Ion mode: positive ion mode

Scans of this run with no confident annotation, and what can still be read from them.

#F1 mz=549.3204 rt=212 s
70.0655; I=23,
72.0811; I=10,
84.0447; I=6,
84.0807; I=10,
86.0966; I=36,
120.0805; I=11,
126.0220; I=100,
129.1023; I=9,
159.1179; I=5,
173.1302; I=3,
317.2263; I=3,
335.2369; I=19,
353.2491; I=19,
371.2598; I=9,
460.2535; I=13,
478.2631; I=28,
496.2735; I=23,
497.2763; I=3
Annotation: Best ion formula, uncertain: C26H49N2O8S+. Another ion of the same compound would help confirm this.
Peak formulas, by exact mass: 496.2735 C26H42NO6S+; 478.2631 C26H40NO5S+; 460.2535 C26H38NO4S+; 371.2598 C24H35O3+; 353.2491 C24H33O2+; 159.1179 C12H15+; 129.1023 C6H13N2O+; 126.0220 C2H8NO3S+; 120.0805 C8H10N+; 86.0966 C5H12N+; 84.0807 C5H10N+; 84.0447 C4H6NO+; 72.0811 C4H10N+; 70.0655 C4H8N+

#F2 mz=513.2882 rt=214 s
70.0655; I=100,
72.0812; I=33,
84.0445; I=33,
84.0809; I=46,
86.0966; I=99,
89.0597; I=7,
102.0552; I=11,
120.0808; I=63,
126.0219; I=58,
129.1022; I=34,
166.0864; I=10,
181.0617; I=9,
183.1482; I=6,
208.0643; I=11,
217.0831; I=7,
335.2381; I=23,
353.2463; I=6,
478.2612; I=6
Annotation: Low-mass fragments fit 129.1022 C6H13N2O+, 120.0808 C8H10N+, 102.0552 C4H8NO2+, 89.0597 C4H9O2+, 86.0966 C5H12N+, 84.0809 C5H10N+, 84.0445 C4H6NO+, 72.0812 C4H10N+, 70.0655 C4H8N+. Commonly read as 120.0808 (phenylalanine immonium), 86.0966 (leucine or isoleucine immonium), 84.0809 (lysine or pipecolate immonium), though other structures fit. No formula scored well. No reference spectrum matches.

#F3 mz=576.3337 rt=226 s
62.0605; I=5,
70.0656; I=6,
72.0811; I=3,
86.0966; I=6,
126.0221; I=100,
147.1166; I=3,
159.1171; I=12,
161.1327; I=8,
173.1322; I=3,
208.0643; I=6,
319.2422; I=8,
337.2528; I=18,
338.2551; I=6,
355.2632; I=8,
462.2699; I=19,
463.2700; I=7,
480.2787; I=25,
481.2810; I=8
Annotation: Low-mass fragments fit 161.1327 C12H17+, 159.1171 C12H15+, 86.0966 C5H12N+, 70.0656 C4H8N+, 62.0605 C2H8NO+. No formula scored well. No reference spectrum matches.

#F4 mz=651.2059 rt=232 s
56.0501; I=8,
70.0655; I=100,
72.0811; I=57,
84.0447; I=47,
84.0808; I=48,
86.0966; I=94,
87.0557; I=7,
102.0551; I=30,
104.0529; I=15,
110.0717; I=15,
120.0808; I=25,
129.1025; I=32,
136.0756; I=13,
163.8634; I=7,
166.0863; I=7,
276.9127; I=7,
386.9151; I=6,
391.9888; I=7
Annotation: Low-mass fragments fit 136.0756 C8H10NO+, 129.1025 C6H13N2O+, 120.0808 C8H10N+, 110.0717 C5H8N3+, 102.0551 C4H8NO2+, 87.0557 C3H7N2O+, 86.0966 C5H12N+, 84.0808 C5H10N+, 84.0447 C4H6NO+, 72.0811 C4H10N+, 70.0655 C4H8N+, 56.0501 C3H6N+. Commonly read as 120.0808 (phenylalanine immonium), 110.0717 (histidine immonium), 86.0966 (leucine or isoleucine immonium), though other structures fit. No formula scored well. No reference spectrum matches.

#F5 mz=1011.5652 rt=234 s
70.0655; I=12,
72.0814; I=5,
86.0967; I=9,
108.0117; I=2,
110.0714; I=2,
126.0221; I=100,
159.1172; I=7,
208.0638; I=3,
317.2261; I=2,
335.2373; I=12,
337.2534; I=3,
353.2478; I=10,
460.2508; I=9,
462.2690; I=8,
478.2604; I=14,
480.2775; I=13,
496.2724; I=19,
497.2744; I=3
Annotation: Low-mass fragments fit 159.1172 C12H15+, 86.0967 C5H12N+, 70.0655 C4H8N+. No formula scored well. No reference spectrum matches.

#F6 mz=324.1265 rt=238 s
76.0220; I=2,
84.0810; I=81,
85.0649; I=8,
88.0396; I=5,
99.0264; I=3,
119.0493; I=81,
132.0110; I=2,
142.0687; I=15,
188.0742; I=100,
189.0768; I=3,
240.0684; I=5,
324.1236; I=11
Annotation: Tentative formulas, best first: C16H22NO4S+ (score 0.85, explains 91%). If right, neutral C16H21NO4S, [M+H]+. If C16H22NO4S+: fragment formulas: 240.0684 C11H14NO3S+, 188.0742 C8H14NO2S+, 142.0687 C7H12NS+, 119.0493 C8H7O+, 88.0396 C3H6NO2+, 85.0649 C5H9O+, 84.0810 C5H10N+. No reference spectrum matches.

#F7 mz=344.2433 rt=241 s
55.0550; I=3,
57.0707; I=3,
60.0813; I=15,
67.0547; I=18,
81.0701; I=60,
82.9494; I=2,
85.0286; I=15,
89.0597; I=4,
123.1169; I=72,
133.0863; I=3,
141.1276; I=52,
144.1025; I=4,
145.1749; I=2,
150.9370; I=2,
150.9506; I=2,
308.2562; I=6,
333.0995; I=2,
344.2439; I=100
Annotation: Ion C18H34NO5+, likely [M+H]+ of C18H33NO5; structure open.
Peak formulas, by exact mass: 344.2439 precursor; 144.1025 C7H14NO2+; 141.1276 C9H17O+; 123.1169 C9H15+; 85.0286 C4H5O2+; 81.0701 C6H9+; 67.0547 C5H7+; 60.0813 C3H10N+; 55.0550 C4H7+

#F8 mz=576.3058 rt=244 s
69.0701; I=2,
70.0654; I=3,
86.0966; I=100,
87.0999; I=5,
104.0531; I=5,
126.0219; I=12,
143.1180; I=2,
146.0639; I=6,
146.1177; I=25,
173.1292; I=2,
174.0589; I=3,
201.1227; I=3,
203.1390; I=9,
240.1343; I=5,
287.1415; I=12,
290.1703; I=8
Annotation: Best ion formula, uncertain: C33H42N3O6+. Another ion of the same compound would help confirm this.
Peak formulas, by exact mass: 290.1703 C12H24N3O5+; 287.1415 C19H17N3+•; 240.1343 C11H18N3O3+; 203.1390 C9H19N2O3+; 146.1177 C7H16NO2+; 86.0966 C5H12N+

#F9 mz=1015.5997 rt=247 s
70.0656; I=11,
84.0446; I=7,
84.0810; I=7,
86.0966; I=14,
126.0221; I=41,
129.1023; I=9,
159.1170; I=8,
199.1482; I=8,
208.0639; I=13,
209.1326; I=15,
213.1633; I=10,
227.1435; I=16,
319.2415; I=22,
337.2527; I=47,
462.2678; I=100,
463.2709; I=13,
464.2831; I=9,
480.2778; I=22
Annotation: Low-mass fragments fit 159.1170 C12H15+, 129.1023 C6H13N2O+, 86.0966 C5H12N+, 84.0810 C5H10N+, 84.0446 C4H6NO+, 70.0656 C4H8N+. No formula scored well. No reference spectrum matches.

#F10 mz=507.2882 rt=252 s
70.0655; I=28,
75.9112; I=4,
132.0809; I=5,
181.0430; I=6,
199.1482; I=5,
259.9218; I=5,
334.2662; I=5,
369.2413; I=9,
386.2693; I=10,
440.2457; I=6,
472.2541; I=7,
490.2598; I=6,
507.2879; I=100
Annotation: Tentative formulas, best first: C27H43N2O5S+ (score 0.63, explains 71%). If C27H43N2O5S+: assigned ions: 440.2457 C23H38NO5S+, 386.2693 C24H36NO3+, 369.2413 C16H37N2O5S+, 199.1482 C15H19+, 181.0430 C8H9N2OS+, 132.0809 C9H10N+, 70.0655 C4H8N+. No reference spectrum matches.

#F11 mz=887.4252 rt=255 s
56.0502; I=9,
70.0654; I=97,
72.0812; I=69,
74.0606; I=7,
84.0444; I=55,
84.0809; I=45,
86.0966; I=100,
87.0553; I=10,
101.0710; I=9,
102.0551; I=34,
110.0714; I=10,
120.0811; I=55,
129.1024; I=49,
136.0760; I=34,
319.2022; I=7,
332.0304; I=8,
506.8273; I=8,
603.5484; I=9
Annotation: Low-mass fragments fit 136.0760 C8H10NO+, 129.1024 C6H13N2O+, 120.0811 C8H10N+, 110.0714 C5H8N3+, 102.0551 C4H8NO2+, 101.0710 C4H9N2O+, 87.0553 C3H7N2O+, 86.0966 C5H12N+, 84.0809 C5H10N+, 84.0444 C4H6NO+, 74.0606 C3H8NO+, 72.0812 C4H10N+, 70.0654 C4H8N+. Commonly read as 136.0760 (tyrosine immonium), 120.0811 (phenylalanine immonium), 86.0966 (leucine or isoleucine immonium), though other structures fit. No formula scored well. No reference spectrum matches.

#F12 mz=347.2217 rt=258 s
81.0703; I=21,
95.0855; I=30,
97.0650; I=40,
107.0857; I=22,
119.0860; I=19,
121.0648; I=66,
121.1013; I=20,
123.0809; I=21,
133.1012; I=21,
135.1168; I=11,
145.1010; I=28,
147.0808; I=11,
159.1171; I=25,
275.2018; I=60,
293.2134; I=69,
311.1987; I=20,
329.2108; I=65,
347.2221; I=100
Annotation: Tentatively Corticosterone, CC12CCC(=O)C=C1CCC1C2C(O)CC2(C)C(C(=O)CO)CCC12 (C21H30O4, [M+H]+).
Peak formulas, by exact mass: 347.2221 precursor; 329.2108 C21H29O3+; 275.2018 C18H27O2+; 159.1171 C12H15+; 147.0808 C10H11O+; 145.1010 C11H13+; 135.1168 C10H15+; 133.1012 C10H13+; 123.0809 C8H11O+; 121.1013 C9H13+; 121.0648 C8H9O+; 119.0860 C9H11+; 107.0857 C8H11+; 97.0650 C6H9O+; 95.0855 C7H11+; 81.0703 C6H9+
Structure candidates for C21H30O4 [M+H]+, most likely first: Corticosterone, CC12CCC(=O)C=C1CCC1C2C(O)CC2(C)C(C(=O)CO)CCC12 0.53; CC12CCC(=O)C=C1CCC1(C)C3CCC(C(=O)CO)C3CC(O)C21 0.09; 2beta,21-Dihydroxypregn-4-ene-3,20-dione, CC12CC(O)C(=O)C=C1CCC1C2CCC2(C)C(C(=O)CO)CCC12 0.08; CC12CCC3(O)C(CCC4=CC(=O)CCC43C)C1CCC2C(=O)CO 0.08; none of these 0.22

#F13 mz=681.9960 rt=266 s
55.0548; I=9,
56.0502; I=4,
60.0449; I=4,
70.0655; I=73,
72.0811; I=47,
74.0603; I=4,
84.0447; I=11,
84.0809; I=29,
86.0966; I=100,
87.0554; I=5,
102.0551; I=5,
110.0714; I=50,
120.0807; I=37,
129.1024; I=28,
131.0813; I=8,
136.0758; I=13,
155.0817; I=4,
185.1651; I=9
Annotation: Low-mass fragments fit 136.0758 C8H10NO+, 131.0813 C5H11N2O2+, 129.1024 C6H13N2O+, 120.0807 C8H10N+, 110.0714 C5H8N3+, 86.0966 C5H12N+, 84.0809 C5H10N+, 84.0447 C4H6NO+, 72.0811 C4H10N+, 70.0655 C4H8N+, 55.0548 C4H7+. Commonly read as 120.0807 (phenylalanine immonium), 110.0714 (histidine immonium), 86.0966 (leucine or isoleucine immonium), though other structures fit. No formula scored well. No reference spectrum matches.

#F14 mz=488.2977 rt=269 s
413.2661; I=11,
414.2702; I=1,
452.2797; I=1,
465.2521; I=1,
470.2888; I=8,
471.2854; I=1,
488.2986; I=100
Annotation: [M+Na]+ of C26H43NO6; probably glycocholic acid, CC(CCC(=O)NCC(=O)O)C1CCC2C3C(O)CC4CC(O)CCC4(C)C3CC(O)C12C or a near isomer. Class: Steroids and steroid derivatives.
Peak formulas, by exact mass: 488.2986 precursor; 470.2888 C26H41NNaO5+; 413.2661 C24H38NaO4+
Structure candidates for C26H43NO6 [M+Na]+, most likely first: glycocholic acid, CC(CCC(=O)NCC(=O)O)C1CCC2C3C(O)CC4CC(O)CCC4(C)C3CC(O)C12C 0.39; CC(CCC(=O)NCC(=O)O)C1CCC2C3CC(O)C4CC(O)CCC4(C)C3CC(O)C12C 0.11; CC(CCC(=O)NCC(=O)O)C1CCC2C3(O)CCC4CC(O)CCC4(C)C3CC(O)C12C 0.05; none of these 0.45

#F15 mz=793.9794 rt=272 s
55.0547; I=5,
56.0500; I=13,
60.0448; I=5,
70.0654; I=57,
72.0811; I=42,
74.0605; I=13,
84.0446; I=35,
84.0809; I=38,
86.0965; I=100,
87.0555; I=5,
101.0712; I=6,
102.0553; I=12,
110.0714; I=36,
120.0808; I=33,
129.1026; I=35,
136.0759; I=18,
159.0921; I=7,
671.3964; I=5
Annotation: Low-mass fragments fit 159.0921 C10H11N2+, 136.0759 C8H10NO+, 129.1026 C6H13N2O+, 120.0808 C8H10N+, 110.0714 C5H8N3+, 102.0553 C4H8NO2+, 101.0712 C4H9N2O+, 86.0965 C5H12N+, 84.0809 C5H10N+, 84.0446 C4H6NO+, 74.0605 C3H8NO+, 72.0811 C4H10N+, 70.0654 C4H8N+, 60.0448 C2H6NO+, 56.0500 C3H6N+. Commonly read as 136.0759 (tyrosine immonium), 120.0808 (phenylalanine immonium), 110.0714 (histidine immonium), though other structures fit. No formula scored well. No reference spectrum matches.

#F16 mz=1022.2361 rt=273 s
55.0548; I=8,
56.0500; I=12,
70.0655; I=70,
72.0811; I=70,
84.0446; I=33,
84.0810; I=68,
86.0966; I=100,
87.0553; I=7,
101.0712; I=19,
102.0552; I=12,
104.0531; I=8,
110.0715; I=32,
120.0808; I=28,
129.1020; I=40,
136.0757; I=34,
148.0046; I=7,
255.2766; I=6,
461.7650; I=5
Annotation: Low-mass fragments fit 136.0757 C8H10NO+, 129.1020 C6H13N2O+, 120.0808 C8H10N+, 110.0715 C5H8N3+, 102.0552 C4H8NO2+, 101.0712 C4H9N2O+, 87.0553 C3H7N2O+, 86.0966 C5H12N+, 84.0810 C5H10N+, 84.0446 C4H6NO+, 72.0811 C4H10N+, 70.0655 C4H8N+, 56.0500 C3H6N+, 55.0548 C4H7+. Commonly read as 136.0757 (tyrosine immonium), 120.0808 (phenylalanine immonium), 110.0715 (histidine immonium), though other structures fit. No formula scored well. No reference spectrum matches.

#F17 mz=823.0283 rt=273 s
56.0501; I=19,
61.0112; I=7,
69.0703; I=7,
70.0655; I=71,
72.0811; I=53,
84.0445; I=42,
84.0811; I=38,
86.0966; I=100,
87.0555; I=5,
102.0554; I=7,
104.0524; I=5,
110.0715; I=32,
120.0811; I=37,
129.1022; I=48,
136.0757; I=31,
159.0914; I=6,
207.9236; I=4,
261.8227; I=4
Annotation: Low-mass fragments fit 159.0914 C10H11N2+, 136.0757 C8H10NO+, 129.1022 C6H13N2O+, 120.0811 C8H10N+, 110.0715 C5H8N3+, 102.0554 C4H8NO2+, 87.0555 C3H7N2O+, 86.0966 C5H12N+, 84.0811 C5H10N+, 84.0445 C4H6NO+, 72.0811 C4H10N+, 70.0655 C4H8N+, 69.0703 C5H9+, 56.0501 C3H6N+. Commonly read as 136.0757 (tyrosine immonium), 120.0811 (phenylalanine immonium), 110.0715 (histidine immonium), though other structures fit. No formula scored well. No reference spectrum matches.

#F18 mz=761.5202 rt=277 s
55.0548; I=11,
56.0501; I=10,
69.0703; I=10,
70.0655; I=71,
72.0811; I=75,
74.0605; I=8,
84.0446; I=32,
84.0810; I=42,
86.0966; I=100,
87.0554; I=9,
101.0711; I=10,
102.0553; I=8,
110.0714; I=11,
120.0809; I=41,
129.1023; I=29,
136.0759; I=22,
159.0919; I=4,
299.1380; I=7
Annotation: Low-mass fragments fit 136.0759 C8H10NO+, 129.1023 C6H13N2O+, 120.0809 C8H10N+, 110.0714 C5H8N3+, 102.0553 C4H8NO2+, 101.0711 C4H9N2O+, 87.0554 C3H7N2O+, 86.0966 C5H12N+, 84.0810 C5H10N+, 84.0446 C4H6NO+, 74.0605 C3H8NO+, 72.0811 C4H10N+, 70.0655 C4H8N+, 69.0703 C5H9+, 56.0501 C3H6N+, 55.0548 C4H7+. Commonly read as 136.0759 (tyrosine immonium), 120.0809 (phenylalanine immonium), 86.0966 (leucine or isoleucine immonium), though other structures fit. No formula scored well. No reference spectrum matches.

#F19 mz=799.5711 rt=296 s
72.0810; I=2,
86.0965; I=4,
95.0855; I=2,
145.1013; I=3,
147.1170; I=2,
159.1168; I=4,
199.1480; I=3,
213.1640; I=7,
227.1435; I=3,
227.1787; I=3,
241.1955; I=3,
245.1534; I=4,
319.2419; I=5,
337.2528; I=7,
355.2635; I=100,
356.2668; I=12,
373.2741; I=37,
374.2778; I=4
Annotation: Best ion formula, uncertain: C48H79O9+. Another ion of the same compound would help confirm this.
Peak formulas, by exact mass: 373.2741 C24H37O3+; 355.2635 C24H35O2+; 337.2528 C24H33O+; 319.2419 C24H31+; 245.1534 C16H21O2+; 213.1640 C16H21+; 159.1168 C12H15+

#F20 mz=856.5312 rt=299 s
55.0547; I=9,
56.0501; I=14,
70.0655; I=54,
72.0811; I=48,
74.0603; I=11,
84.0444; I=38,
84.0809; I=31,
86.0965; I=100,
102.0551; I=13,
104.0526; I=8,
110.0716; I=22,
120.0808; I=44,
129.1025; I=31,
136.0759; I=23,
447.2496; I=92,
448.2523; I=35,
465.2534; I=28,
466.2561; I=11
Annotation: Low-mass fragments fit 136.0759 C8H10NO+, 129.1025 C6H13N2O+, 120.0808 C8H10N+, 110.0716 C5H8N3+, 102.0551 C4H8NO2+, 86.0965 C5H12N+, 84.0809 C5H10N+, 84.0444 C4H6NO+, 74.0603 C3H8NO+, 72.0811 C4H10N+, 70.0655 C4H8N+, 56.0501 C3H6N+, 55.0547 C4H7+. Commonly read as 136.0759 (tyrosine immonium), 120.0808 (phenylalanine immonium), 110.0716 (histidine immonium), though other structures fit. No formula scored well. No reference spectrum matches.

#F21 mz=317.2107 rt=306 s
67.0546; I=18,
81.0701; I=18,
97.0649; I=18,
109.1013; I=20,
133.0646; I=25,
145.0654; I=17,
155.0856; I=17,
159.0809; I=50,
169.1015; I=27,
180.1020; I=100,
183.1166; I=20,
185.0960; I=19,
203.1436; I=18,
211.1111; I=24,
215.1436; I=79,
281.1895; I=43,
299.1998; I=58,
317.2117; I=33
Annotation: Composition C20H29O3+; not identified further.
Peak formulas, by exact mass: 317.2117 precursor; 299.1998 C20H27O2+; 281.1895 C20H25O+; 215.1436 C15H19O+; 203.1436 C14H19O+; 185.0960 C13H13O+; 183.1166 C14H15+; 169.1015 C13H13+; 159.0809 C11H11O+; 155.0856 C12H11+; 145.0654 C10H9O+; 133.0646 C9H9O+; 109.1013 C8H13+; 97.0649 C6H9O+; 81.0701 C6H9+; 67.0546 C5H7+
Structure candidates, most likely first: 15-deoxy-PGJ2, CCCCCC=CC=C1C(=O)C=CC1CC=CCCCC(=O)O as [M+H]+ 0.30; delta-12-PGJ2 (LMFA03010020), CCCCCC(O)CC=C1C(=O)C=CC1CC=CCCCC(=O)O as [M+H-H2O]+ 0.20; 15-deoxy-Delta(12,14)-prostaglandin A2, CCCCCC=CC=C1C=CC(=O)C1CC=CCCCC(=O)O as [M+H]+ 0.10; Prostaglandin E2, CCCCCC(O)C=CC1C(O)CC(=O)C1CC=CCCCC(=O)O as [M+H-2H2O]+ 0.04; none of these 0.36

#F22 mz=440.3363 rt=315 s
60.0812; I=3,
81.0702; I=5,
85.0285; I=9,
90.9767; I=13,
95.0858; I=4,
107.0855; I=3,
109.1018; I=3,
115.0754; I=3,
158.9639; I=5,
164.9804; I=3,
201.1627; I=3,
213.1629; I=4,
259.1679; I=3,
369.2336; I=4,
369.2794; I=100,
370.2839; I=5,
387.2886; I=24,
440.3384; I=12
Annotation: [M+NH4]+ of C25H42O5; probably Homocholic acid, CC(CCCC(=O)O)C1CCC2C3C(O)CC4CC(O)CCC4(C)C3CC(O)C12C or a near isomer. Class: Steroids and steroid derivatives.
Peak formulas, by exact mass: 440.3384 precursor; 387.2886 C25H39O3+; 369.2794 C25H37O2+; 85.0285 C4H5O2+; 81.0702 C6H9+
Structure candidates for C25H42O5 [M+NH4]+, most likely first: CC(CC(C)C1CCC2C3C(O)CC4CC(O)CCC4(C)C3CC(O)C12C)C(=O)O 0.21; Homocholic acid, CC(CCCC(=O)O)C1CCC2C3C(O)CC4CC(O)CCC4(C)C3CC(O)C12C 0.19; 7-Methyl-cholic acid, CC(CCC(=O)O)C1CCC2C3C(CC(O)C12C)C1(C)CCC(O)CC1CC3(C)O 0.11; none of these 0.49

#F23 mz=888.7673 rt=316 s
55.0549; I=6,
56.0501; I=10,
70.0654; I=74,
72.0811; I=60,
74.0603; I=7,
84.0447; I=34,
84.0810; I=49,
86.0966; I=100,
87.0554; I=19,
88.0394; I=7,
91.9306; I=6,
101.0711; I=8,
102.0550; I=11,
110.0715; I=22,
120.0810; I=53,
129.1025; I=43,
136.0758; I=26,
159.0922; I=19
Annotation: Low-mass fragments fit 159.0922 C10H11N2+, 136.0758 C8H10NO+, 129.1025 C6H13N2O+, 120.0810 C8H10N+, 110.0715 C5H8N3+, 102.0550 C4H8NO2+, 101.0711 C4H9N2O+, 88.0394 C3H6NO2+, 87.0554 C3H7N2O+, 86.0966 C5H12N+, 84.0810 C5H10N+, 84.0447 C4H6NO+, 74.0603 C3H8NO+, 72.0811 C4H10N+, 70.0654 C4H8N+, 56.0501 C3H6N+, 55.0549 C4H7+. Commonly read as 159.0922 (tryptophan immonium), 136.0758 (tyrosine immonium), 120.0810 (phenylalanine immonium), though other structures fit. No formula scored well. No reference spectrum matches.

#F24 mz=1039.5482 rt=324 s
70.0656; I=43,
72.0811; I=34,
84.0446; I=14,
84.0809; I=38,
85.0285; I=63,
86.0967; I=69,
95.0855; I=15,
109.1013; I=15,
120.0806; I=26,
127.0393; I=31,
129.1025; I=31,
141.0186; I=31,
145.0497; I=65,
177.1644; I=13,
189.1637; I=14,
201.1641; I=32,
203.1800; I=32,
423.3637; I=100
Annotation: Low-mass fragments fit 145.0497 C6H9O4+, 141.0186 C6H5O4+, 129.1025 C6H13N2O+, 127.0393 C6H7O3+, 120.0806 C8H10N+, 109.1013 C8H13+, 95.0855 C7H11+, 86.0967 C5H12N+, 85.0285 C4H5O2+, 84.0809 C5H10N+, 84.0446 C4H6NO+, 72.0811 C4H10N+, 70.0656 C4H8N+. Commonly read as 120.0806 (phenylalanine immonium), 86.0967 (leucine or isoleucine immonium), 84.0809 (lysine or pipecolate immonium), though other structures fit. No formula scored well. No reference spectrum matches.

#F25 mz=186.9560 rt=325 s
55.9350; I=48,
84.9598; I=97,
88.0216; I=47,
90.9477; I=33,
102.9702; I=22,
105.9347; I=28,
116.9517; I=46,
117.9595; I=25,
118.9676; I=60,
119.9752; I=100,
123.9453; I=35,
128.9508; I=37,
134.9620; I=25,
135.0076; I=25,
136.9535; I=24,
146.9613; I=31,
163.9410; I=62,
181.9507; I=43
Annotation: Likely inorganic or metal-containing ion.
